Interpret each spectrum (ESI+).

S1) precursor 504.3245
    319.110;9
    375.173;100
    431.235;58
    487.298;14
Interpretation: Best ion formula, uncertain: C29H47NO4P+. (p = 0.59). Retention 365 s.
Peak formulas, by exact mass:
319.110 C17H20O4P+
375.173 C21H28O4P+
431.235 C25H36O4P+ (loss of C4H11N)
487.298 C29H44O4P+ (loss of NH3)
Structure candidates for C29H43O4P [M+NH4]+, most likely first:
CC(C)(C)c1cc2c(c(C(C)(C)C)c1)OP(=O)(O)Oc1c(cc(C(C)(C)C)cc1C(C)(C)C)C2 0.47
other 0.53

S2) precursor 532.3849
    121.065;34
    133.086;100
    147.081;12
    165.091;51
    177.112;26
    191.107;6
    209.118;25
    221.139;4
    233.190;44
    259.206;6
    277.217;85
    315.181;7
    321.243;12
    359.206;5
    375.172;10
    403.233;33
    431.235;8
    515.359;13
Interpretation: [M+NH4]+ of C28H50O8, probably CC(C)(C)CC(C)(C)c1ccc(OCCOCCOCCOCCOCCOCCOCCO)cc1. Class: Benzene and substituted derivatives. (p = 0.73). Retention 365 s.
Peak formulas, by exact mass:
121.065 C8H9O+
147.081 C10H11O+
165.091 C10H13O2+
191.107 C12H15O2+
209.118 C12H17O3+
233.190 C16H25O+ from *CCOc1ccc(C(C)(C)CC(C)(C)C)cc1
259.206 C18H27O+
277.217 C18H29O2+ from *CCOCCOc1ccc(C(C)(C)CC(C)(C)C)cc1
315.181 C16H27O6+
359.206 C18H31O7+
403.233 C20H35O8+ from *c1ccc(OCCOCCOCCOCCOCCOCCOCCO)cc1
515.359 C28H51O8+ (loss of NH3)
Structure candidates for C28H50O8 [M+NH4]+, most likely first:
CC(C)(C)CC(C)(C)c1ccc(OCCOCCOCCOCCOCCOCCOCCO)cc1 0.73
other 0.27

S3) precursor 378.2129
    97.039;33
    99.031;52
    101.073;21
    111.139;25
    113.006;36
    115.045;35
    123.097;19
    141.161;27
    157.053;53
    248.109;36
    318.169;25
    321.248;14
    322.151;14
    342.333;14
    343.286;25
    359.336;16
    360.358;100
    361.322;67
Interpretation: Mass differences fit C4H8 to 322.151. Small ions: 97.039 C4H5N2O+. Retention 369 s.

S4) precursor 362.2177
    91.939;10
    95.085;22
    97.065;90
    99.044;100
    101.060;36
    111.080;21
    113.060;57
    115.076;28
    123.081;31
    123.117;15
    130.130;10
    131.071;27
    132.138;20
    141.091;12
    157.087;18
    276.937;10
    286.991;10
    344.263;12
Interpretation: Likely formula C17H28O7 ([M+NH4]+, ion C17H32NO7+). (p = 0.79). Retention 371 s.
Peak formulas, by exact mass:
95.085 C7H11+
97.065 C6H9O+
99.044 C5H7O2+
101.060 C5H9O2+
111.080 C7H11O+
113.060 C6H9O2+
115.076 C6H11O2+
123.081 C8H11O+
123.117 C9H15+
131.071 C6H11O3+
141.091 C8H13O2+
157.087 C8H13O3+

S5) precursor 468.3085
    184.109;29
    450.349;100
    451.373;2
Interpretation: Best ion formula, uncertain: C22H47NO7P+. Much of the strong signal is not assigned to this ion. Retention 373 s.

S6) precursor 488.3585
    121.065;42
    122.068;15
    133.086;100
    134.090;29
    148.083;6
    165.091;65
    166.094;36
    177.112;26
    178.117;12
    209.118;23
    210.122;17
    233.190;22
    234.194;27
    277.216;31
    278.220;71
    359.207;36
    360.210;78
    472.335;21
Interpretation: Tentatively CC(C)(C)CC(C)(C)c1ccc(OCCOCCOCCOCCOCCOCCO)cc1 (C26H46O7, [M+NH4]+). Retention 374 s.

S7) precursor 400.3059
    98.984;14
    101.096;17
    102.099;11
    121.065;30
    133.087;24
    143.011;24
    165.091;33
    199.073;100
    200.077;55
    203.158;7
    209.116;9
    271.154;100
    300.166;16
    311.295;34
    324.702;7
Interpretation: Composition C22H42NO5+; not identified further. Class: Benzene and substituted derivatives. (p = 0.98). Retention 376 s.
Peak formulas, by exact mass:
101.096 C6H13O+
121.065 C8H9O+
165.091 C10H13O2+
271.154 C14H23O5+
311.295 C20H39O2+ (loss of C2H3NO3)

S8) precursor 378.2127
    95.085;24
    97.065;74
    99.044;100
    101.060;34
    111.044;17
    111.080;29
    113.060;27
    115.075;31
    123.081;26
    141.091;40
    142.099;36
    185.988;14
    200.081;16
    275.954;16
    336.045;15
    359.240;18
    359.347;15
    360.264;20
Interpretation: Best ion formula, uncertain: C17H32NO8+. The call may need more than this one scan. (p = 0.67). Retention 376 s.
Peak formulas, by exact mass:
95.085 C7H11+
97.065 C6H9O+
99.044 C5H7O2+
101.060 C5H9O2+
111.044 C6H7O2+
111.080 C7H11O+
113.060 C6H9O2+
115.075 C6H11O2+
123.081 C8H11O+
141.091 C8H13O2+

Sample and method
Sample origin: Homo sapiens
Instrument: LTQ Velos ETD
Material: blood plasma
Method: LC-MS/MS lipidomics, positive mode
Dataset: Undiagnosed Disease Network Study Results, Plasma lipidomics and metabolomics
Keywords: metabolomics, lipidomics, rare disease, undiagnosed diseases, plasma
